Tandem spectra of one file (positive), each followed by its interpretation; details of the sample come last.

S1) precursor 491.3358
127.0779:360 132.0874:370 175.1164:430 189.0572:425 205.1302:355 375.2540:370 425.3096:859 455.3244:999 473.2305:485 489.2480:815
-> No confident formula. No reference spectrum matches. Observed at 3.6 min.

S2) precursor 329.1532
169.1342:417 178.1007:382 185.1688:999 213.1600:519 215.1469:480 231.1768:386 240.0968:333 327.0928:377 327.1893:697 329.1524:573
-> Losses from the precursor: H3PO4 to 231.1768. No confident formula. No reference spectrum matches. Observed at 2.2 min.

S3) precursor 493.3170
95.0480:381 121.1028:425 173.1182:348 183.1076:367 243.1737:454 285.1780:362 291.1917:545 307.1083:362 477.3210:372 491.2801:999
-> By mass alone: 121.1028 C9H13+. No confident formula. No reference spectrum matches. Observed at 4.8 min.

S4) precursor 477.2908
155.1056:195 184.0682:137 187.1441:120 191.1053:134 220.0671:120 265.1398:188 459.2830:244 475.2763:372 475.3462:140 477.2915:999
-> Losses from the precursor: H2O to 459.2830. No confident formula. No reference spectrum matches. Observed at 5.8 min.

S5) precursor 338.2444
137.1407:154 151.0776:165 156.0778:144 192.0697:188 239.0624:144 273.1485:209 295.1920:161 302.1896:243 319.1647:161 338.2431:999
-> Composition C18H32N3O3+; not identified further. A better scan would help confirm this. Observed at 4.5 min.

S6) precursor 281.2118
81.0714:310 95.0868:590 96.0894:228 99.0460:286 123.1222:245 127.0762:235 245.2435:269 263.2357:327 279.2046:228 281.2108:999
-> Tentative composition C17H29O3+. Observed at 5.7 min.

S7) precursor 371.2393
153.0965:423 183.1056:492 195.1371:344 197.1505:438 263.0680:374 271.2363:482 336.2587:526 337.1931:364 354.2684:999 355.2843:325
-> No confident formula. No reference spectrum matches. Observed at 4.7 min.

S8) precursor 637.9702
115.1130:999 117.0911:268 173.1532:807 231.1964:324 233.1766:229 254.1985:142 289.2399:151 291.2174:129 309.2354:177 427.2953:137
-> By mass alone: 115.1130 C7H15O+. No confident formula. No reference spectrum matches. Observed at 9.1 min.

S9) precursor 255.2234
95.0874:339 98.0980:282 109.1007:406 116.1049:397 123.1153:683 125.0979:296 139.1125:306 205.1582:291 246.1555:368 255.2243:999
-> No confident formula. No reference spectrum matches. Observed at 3.6 min.

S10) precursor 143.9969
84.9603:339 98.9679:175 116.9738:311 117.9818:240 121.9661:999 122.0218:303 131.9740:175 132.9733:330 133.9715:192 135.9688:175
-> Likely inorganic or metal-containing ion. (p = 0.80). Observed at 10.0 min.

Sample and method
Organism: Homo sapiens
Acquired on: maXis
Preparation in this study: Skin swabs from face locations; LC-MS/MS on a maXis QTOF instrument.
Sample: material: facial skin swab; time: day 1, 0 hours after first use; treatment: Colgate facial cleanser
Dataset: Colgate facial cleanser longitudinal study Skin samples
